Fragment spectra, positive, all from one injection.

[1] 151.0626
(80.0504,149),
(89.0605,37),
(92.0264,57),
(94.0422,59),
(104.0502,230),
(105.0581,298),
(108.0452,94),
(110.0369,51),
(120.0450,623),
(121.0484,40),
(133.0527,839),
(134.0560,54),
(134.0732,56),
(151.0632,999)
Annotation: Fragments with one fitting formula: 108.0452 C6H6NO+, 104.0502 C7H6N+, 80.0504 C5H6N+. Eluted at 2.9 min.

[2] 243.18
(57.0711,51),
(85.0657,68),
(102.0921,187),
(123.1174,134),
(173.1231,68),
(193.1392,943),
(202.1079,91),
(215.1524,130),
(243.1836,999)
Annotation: Fragments with one fitting formula: 123.1174 C9H15+, 102.0921 C5H12NO+, 85.0657 C5H9O+. Eluted at 2.9 min.

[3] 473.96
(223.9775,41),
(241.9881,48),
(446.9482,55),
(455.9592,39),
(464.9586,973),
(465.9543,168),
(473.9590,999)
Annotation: Reads as inorganic or metal-containing ion. Eluted at 2.9 min.

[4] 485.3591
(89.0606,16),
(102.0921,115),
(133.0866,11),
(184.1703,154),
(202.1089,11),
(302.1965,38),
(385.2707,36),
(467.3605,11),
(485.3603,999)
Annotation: Fragments with one fitting formula: 133.0866 C6H13O3+, 102.0921 C5H12NO+, 89.0606 C4H9O2+. Eluted at 2.9 min.

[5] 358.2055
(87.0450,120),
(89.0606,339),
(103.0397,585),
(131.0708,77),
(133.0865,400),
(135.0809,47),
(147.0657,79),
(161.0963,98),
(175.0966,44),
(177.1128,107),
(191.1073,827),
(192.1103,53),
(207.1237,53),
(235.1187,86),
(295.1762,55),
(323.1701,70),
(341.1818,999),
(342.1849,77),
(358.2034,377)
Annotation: Fragments with one fitting formula: 133.0865 C6H13O3+, 131.0708 C6H11O3+, 103.0397 C4H7O3+, 89.0606 C4H9O2+, 87.0450 C4H7O2+. Eluted at 2.9 min.

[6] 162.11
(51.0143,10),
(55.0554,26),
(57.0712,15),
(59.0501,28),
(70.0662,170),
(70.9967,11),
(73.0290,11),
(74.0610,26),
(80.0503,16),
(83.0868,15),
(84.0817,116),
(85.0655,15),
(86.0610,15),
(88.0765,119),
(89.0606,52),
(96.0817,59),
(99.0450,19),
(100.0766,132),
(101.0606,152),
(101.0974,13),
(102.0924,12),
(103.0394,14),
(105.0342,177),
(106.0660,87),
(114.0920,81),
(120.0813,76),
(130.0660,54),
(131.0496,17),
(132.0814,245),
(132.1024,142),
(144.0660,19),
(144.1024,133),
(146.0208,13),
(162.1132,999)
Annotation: Fragments with one fitting formula: 88.0765 C4H10NO+. Eluted at 3.0 min.

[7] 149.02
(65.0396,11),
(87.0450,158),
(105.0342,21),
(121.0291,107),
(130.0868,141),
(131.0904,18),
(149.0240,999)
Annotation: Fragments with one fitting formula: 65.0396 C5H5+. Eluted at 3.0 min.

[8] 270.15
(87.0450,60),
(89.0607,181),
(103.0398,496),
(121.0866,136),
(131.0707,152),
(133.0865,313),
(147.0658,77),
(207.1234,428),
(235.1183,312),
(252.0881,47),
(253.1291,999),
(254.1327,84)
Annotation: Fragments with one fitting formula: 133.0865 C6H13O3+, 121.0866 C5H13O3+, 89.0607 C4H9O2+, 87.0450 C4H7O2+. Eluted at 3.0 min.

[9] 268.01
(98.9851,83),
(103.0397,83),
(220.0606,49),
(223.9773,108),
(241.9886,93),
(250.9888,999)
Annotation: Reads as inorganic or metal-containing ion. This scan alone may not settle the call. Eluted at 3.0 min.

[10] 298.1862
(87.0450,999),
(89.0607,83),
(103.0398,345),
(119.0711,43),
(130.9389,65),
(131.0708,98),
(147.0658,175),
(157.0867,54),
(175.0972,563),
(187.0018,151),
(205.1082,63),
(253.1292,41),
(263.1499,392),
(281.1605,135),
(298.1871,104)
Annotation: Fragments with one fitting formula: 89.0607 C4H9O2+, 87.0450 C4H7O2+. Eluted at 3.0 min.

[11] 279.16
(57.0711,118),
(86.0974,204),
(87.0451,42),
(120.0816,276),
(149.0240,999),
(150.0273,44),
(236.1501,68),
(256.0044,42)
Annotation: Fragments with one fitting formula: 120.0816 C8H10N+, 86.0974 C5H12N+. Eluted at 3.0 min.

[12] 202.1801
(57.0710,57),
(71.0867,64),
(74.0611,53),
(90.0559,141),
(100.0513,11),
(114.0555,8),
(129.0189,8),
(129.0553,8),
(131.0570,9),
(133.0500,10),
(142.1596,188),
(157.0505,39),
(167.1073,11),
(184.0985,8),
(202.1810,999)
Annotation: Fragments with one fitting formula: 142.1596 C9H20N+, 90.0559 C3H8NO2+, 74.0611 C3H8NO+. Eluted at 3.0 min.

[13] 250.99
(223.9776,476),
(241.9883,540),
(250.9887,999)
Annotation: Reads as inorganic or metal-containing ion. Eluted at 3.1 min.

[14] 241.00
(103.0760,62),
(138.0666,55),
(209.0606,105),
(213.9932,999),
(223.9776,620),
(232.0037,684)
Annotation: Not annotated. Eluted at 3.1 min.

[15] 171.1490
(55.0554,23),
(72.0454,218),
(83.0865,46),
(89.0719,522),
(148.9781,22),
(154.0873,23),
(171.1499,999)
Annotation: Fragments with one fitting formula: 89.0719 C3H9N2O+, 83.0865 C6H11+, 72.0454 C3H6NO+. Eluted at 3.1 min.

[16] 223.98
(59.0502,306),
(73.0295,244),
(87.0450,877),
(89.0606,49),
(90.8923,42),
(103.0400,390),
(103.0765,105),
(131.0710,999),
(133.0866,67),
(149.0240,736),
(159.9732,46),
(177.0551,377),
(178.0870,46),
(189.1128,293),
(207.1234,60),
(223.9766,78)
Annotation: No annotation. Eluted at 3.1 min.

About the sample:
Organism or sample type: Avena barbata
Instrument: Q Exactive
Preparation in this study: Root exudates extracted with methanol; LC-MS/MS on Q Exactive in positive ionization mode.
Setting: hydroponic culture
Method: positive mode, MS/MS, Q Exactive
Extract: methanol
Material: root exudate
Time: 12 weeks
Study: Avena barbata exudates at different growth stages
Tags: Plant exudates, LCMS, Avena
Repository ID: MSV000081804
